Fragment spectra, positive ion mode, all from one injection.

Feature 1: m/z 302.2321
- (103.0733 12%)
- (119.0732 9%)
- (129.0758 10%)
- (131.0899 10%)
- (138.0883 11%)
- (144.1009 76%) = C7H14NO2+ loss of C9H18O2
- (149.0102 8%)
- (159.1375 35%) = C9H19O2+ loss of C7H13NO2
- (159.1665 9%)
- (161.1343 9%)
- (166.0778 9%)
- (180.1011 28%)
- (198.0313 8%)
- (205.0434 11%)
- (206.1492 9%)
- (226.1324 9%)
- (231.0449 10%)
- (243.1587 100%) = C13H23O4+ loss of C3H9N
- (244.2113 8%)
- (267.0991 8%)
- (287.0430 12%)
- (302.2317 94%) = C16H32NO4+ precursor
Interpretation: Ion formula probably C16H32NO4+. Confidence 0.56. It comes off at 5.6 min.

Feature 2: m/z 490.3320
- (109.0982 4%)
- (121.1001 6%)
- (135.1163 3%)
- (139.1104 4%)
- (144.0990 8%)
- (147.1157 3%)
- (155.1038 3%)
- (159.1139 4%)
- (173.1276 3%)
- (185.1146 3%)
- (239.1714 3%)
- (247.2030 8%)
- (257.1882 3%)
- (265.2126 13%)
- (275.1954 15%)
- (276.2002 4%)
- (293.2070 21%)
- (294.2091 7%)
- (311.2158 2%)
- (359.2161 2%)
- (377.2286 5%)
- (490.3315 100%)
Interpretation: Small ions: 147.1157 C11H15+, 135.1163 C10H15+, 121.1001 C9H13+. It comes off at 5.3 min.

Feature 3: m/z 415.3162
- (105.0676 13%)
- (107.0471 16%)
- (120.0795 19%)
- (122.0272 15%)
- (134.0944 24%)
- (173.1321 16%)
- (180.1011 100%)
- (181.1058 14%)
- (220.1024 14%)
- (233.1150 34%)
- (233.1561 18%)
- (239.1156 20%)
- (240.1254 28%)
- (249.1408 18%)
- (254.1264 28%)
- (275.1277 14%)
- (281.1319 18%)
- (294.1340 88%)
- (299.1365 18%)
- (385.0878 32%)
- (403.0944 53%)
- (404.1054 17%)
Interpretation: Small ions: 173.1321 C13H17+. It comes off at 5.2 min.

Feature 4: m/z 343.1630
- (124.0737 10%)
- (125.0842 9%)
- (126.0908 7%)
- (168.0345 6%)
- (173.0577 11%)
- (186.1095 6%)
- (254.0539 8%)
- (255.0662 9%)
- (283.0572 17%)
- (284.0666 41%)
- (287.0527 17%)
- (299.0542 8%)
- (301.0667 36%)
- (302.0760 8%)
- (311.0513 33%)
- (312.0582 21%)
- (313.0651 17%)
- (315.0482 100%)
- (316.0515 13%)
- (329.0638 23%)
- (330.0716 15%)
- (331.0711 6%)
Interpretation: Likely metal adduct ion. Confidence 0.60. It comes off at 5.4 min.

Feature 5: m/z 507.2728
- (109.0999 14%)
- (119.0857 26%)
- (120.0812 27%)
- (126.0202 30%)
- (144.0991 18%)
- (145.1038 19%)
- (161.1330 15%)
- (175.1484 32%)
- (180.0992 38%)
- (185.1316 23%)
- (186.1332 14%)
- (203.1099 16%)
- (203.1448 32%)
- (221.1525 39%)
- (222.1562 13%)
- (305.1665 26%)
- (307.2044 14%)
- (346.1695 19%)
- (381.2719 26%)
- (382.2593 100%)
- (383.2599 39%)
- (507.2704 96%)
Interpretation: Small ions: 120.0812 C8H10N+, 119.0857 C9H11+. Often a marker: 120.0812 (phenylalanine immonium); isomers are possible. It comes off at 5.1 min.

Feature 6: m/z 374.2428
- (91.0541 6%) = C7H7+
- (106.0657 8%) = C7H8N+
- (107.0877 7%)
- (110.0700 22%) = C5H8N3+
- (131.0833 8%)
- (132.1002 7%) = C6H14NO2+
- (144.0778 8%)
- (150.0946 6%)
- (156.0761 21%) = C6H10N3O2+
- (157.0794 10%)
- (161.1320 7%) = C12H17+
- (162.0987 7%)
- (180.1192 8%)
- (195.0707 7%)
- (196.0979 9%)
- (203.0643 8%)
- (203.1406 20%) = C12H17N3+•
- (219.1739 100%) = C15H23O+ loss of C6H9N3O2
- (220.1772 14%)
- (252.1196 7%)
- (356.1814 9%)
- (358.1732 8%)
Interpretation: Ion C21H32N3O3+, likely [M+H]+ of C21H31N3O3; structure open. Class: Carboxylic acids and derivatives. This scan alone may not settle the call. Confidence 0.92. It comes off at 5.1 min.
Candidates for C21H31N3O3 [M+H]+, with the chance of each: 0.18 CC(C)(C)c1cc(CNC(Cc2cnc[nH]2)C(=O)O)cc(C(C)(C)C)c1O (in silico) | 0.82 not listed

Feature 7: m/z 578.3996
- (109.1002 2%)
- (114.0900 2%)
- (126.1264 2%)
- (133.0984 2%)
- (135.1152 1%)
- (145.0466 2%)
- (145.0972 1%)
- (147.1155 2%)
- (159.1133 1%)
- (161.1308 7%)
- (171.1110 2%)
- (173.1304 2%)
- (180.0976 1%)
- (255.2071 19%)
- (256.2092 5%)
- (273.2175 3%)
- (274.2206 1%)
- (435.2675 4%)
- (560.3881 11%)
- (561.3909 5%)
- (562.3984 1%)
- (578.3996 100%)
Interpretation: Losses from the precursor: H2O to 560.3881. Small ions: 126.1264 C8H16N+, 109.1002 C8H13+. It comes off at 5.3 min.

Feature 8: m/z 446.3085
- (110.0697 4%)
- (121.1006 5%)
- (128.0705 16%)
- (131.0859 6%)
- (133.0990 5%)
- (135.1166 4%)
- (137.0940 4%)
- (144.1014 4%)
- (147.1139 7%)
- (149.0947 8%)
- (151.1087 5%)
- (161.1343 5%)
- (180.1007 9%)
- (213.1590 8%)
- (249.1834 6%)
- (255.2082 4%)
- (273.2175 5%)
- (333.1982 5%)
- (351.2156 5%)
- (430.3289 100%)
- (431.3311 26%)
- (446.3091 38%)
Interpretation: Small ions: 131.0859 C10H11+, 121.1006 C9H13+. It comes off at 5.4 min.

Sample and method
Organisms in the study include: Homo sapiens, Rattus norvegicus
Acquired on: maXis
Preparation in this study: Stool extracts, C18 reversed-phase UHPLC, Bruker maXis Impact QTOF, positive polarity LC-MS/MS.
Material: stool
Method: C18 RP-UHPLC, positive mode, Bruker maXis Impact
Study: Global Stool Dataset - C18-LC-MS/MS Positive polarity
Tags: Stool
